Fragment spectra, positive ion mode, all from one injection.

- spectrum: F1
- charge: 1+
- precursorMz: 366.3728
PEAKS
81.070/30 = C6H9+
83.086/52 = C6H11+
85.102/20 = C6H13+
93.070/16 = C7H9+
95.086/37 = C7H11+
97.102/52 = C7H13+
100.076/13 = C5H10NO+
107.086/13 = C8H11+
109.101/27 = C8H13+
111.080/12 = C7H11O+
111.117/30 = C8H15+
114.091/17 = C6H12NO+
121.101/16 = C9H13+
135.117/30 = C10H15+
149.132/17 = C11H17+
331.334/25
349.347/36 = C24H45O+
366.372/100 = precursor
-> C24H48NO+; most likely C24H47NO as [M+H]+. No structure assigned. Class: Fatty Acyls. RT = 6.8 min

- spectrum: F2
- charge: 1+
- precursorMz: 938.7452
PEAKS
85.102/100 = C6H13+
99.117/18 = C7H15+
108.095/6
141.164/26 = C10H21+
149.024/56 = C8H5O3+
162.012/6
167.034/8 = C8H7O4+
244.723/5
289.181/11 = C18H25O3+
330.916/6
447.345/24
819.903/7
-> Tentative composition C58H100NO8+. Another ion of the same compound would help confirm this. RT = 7.0 min

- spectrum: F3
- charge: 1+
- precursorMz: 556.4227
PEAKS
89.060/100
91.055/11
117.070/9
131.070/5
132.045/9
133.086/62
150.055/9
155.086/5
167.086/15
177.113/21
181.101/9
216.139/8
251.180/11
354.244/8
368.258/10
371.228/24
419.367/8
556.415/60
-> By mass alone: 167.086 C13H11+, 155.086 C12H11+, 133.086 C6H13O3+, 117.070 C9H9+, 89.060 C4H9O2+. RT = 6.9 min

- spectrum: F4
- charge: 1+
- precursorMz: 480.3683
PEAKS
83.086/16 = C6H11+
85.102/31 = C6H13+
125.133/14 = C9H17+
127.148/7 = C9H19+
143.143/5 = C9H19O+
149.023/100 = C8H5O3+
167.034/17 = C8H7O4+
275.164/2
293.174/18 = C17H25O4+
417.301/2
-> C28H50NO5+; most likely C28H46O5 as [M+NH4]+. No structure assigned. Class: Benzene and substituted derivatives. RT = 7.2 min

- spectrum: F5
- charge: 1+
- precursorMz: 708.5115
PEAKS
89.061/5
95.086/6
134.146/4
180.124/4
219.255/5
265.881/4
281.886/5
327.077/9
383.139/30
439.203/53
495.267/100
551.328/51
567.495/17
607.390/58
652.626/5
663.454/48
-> Mass differences fit C2H7N to 663.454. By mass alone: 95.086 C7H11+. RT = 7.2 min

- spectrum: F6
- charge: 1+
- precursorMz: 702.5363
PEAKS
87.044/8 = C4H7O2+
89.060/100 = C4H9O2+
95.086/4 = C7H11+
117.091/5 = C6H13O2+
128.055/4
133.086/62 = C6H13O3+
177.112/22 = C8H17O4+
181.131/4
221.137/5
277.718/4
309.186/4
503.306/16 = C22H47O12+
-> Tentative composition C35H76NO12+. RT = 7.0 min.
Ranked candidates for C35H72O12 [M+NH4]+: CCCCCCCCCCCCCOCCOCCOCCOCCOCCOCCOCCOCCOCCOCCOCCO 41% | none of these 59%

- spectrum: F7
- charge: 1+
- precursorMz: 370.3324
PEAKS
88.076/45 = C4H10NO+
106.087/100 = C4H12NO2+
136.042/2
309.279/13 = C20H37O2+
352.320/4
370.332/20 = precursor
-> Likely the lipid FA 18:1 amide of diethanolamine (C22H43NO3, [M+H]+). RT = 7.0 min

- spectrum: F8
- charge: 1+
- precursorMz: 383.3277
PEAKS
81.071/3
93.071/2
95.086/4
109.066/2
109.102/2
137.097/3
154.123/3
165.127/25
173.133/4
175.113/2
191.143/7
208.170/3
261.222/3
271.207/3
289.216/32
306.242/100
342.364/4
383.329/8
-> By mass alone: 165.127 C11H17O+. Formula candidates: C22H43N2O3+ (66% of fragment height). RT = 6.7 min

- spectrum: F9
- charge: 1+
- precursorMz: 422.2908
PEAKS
85.065/3
85.102/11 = C6H13+
95.086/8 = C7H11+
113.096/100 = C7H13O+
127.112/8 = C8H15O+
149.023/43 = C8H5O3+
-> Tentative composition C24H40NO5+. A better scan would help confirm this. RT = 7.1 min

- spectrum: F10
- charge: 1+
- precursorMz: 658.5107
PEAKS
87.045/10 = C4H7O2+
89.060/100 = C4H9O2+
99.963/3
117.091/4
133.086/82 = C6H13O3+
177.112/21 = C8H17O4+
459.280/20 = C20H43O11+
-> C33H72NO11+; most likely C33H68O11 as [M+NH4]+. No structure assigned. Class: Organooxygen compounds. RT = 7.0 min.
Ranked candidates for C33H68O11 [M+NH4]+: C13-Alcohol-10-ethoxylate, CCCCCCCCCCCCCOCCOCCOCCOCCOCCOCCOCCOCCOCCOCCO 23% | CCCCCCCCCCCC(C)OCCOCCOCCOCCOCCOCCOCCOCCOCCOCCO 20% | CC(C)CCCCCCCCCCOCCOCCOCCOCCOCCOCCOCCOCCOCCOCCO 5% | none of these 52%

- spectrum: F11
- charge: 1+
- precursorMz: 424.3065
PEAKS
85.102/26 = C6H13+
87.081/6 = C5H11O+
89.060/36
99.044/5 = C5H7O2+
133.086/27
149.023/100 = C8H5O3+
167.033/8
214.211/4
239.149/27
243.850/5
275.164/4
-> C24H42NO5+; most likely C24H38O5 as [M+NH4]+. No structure assigned. RT = 6.9 min

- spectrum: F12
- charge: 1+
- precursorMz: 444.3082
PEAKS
83.086/16 = C6H11+
89.060/2
98.985/12 = H4O4P+
101.097/32 = C6H13O+
125.000/4
143.011/13 = C2H8O5P+
199.073/100 = C6H16O5P+
225.090/3
243.100/5 = C8H20O6P+
299.162/88 = C12H28O6P+
306.665/3
309.279/11
315.182/2
399.250/60 = C18H40O7P+
-> C20H47NO7P+; most likely C20H43O7P as [M+NH4]+. No structure assigned. RT = 6.7 min.
Ranked candidates for C20H43O7P [M+NH4]+: CCCCCCOCCOP(=O)(OCCOCCCC)OCCOCCCC (in silico) 10% | none of these 90%

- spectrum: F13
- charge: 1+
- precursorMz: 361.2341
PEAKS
80.948/3
100.076/3
116.053/83 = C5H10NS+
156.138/24 = C9H18NO+
172.115/100 = C9H18NS+
184.887/2
232.082/5 = C10H18NOS2+
-> Tentative composition C18H37N2OS2+. RT = 7.2 min.
Ranked candidates for C18H36N2OS2 [M+H]+: CCCCN(CCCC)C(=S)OC(=S)N(CCCC)CCCC (in silico) 14% | none of these 86%

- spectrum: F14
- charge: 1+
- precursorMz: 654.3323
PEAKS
83.050/9 = C5H7O+
95.086/3
133.101/3
147.117/12 = C11H15+
169.075/3
239.046/7 = C4H17O7P2+
337.024/37 = C11H15O8P2+
393.087/29 = C15H23O8P2+
469.119/14 = C21H27O8P2+
517.389/4
525.179/50 = C25H35O8P2+
581.242/100 = C29H43O8P2+
634.219/3
637.305/91 = C33H51O8P2+
637.410/5
-> [M+NH4]+ of C33H50O8P2; best candidate, uncertain: CC(C)(C)c1ccc(OP2(=O)OCC3(CO2)COP(=O)(Oc2ccc(C(C)(C)C)cc2C(C)(C)C)OC3)c(C(C)(C)C)c1. Class: Organic phosphoric acids and derivatives. RT = 7.1 min.
Ranked candidates for C33H50O8P2 [M+NH4]+: CC(C)(C)c1ccc(OP2(=O)OCC3(CO2)COP(=O)(Oc2ccc(C(C)(C)C)cc2C(C)(C)C)OC3)c(C(C)(C)C)c1 66% | none of these 34%

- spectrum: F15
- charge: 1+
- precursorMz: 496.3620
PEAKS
81.070/22 = C6H9+
85.065/2
85.102/35 = C6H13+
95.086/7 = C7H11+
97.102/3
123.117/100 = C9H15+
127.148/8 = C9H19+
133.086/2
139.112/4 = C9H15O+
140.116/2
141.127/24 = C9H17O+
149.023/95 = C8H5O3+
167.034/6 = C8H7O4+
175.149/2
275.165/4
293.174/12
415.287/3
-> Tentative composition C28H50NO6+. A better scan would help confirm this. RT = 6.9 min

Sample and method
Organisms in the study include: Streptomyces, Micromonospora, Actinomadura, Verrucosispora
Acquired on: Q Exactive
Preparation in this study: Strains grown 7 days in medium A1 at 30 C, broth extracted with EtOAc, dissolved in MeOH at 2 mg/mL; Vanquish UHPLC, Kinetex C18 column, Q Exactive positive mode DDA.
Method: Q Exactive, C18, positive mode
Material: bacterial culture crude extract
Medium: medium A1
Strain: PTE-037
Time: 7 days
Extract: ethyl acetate
Study: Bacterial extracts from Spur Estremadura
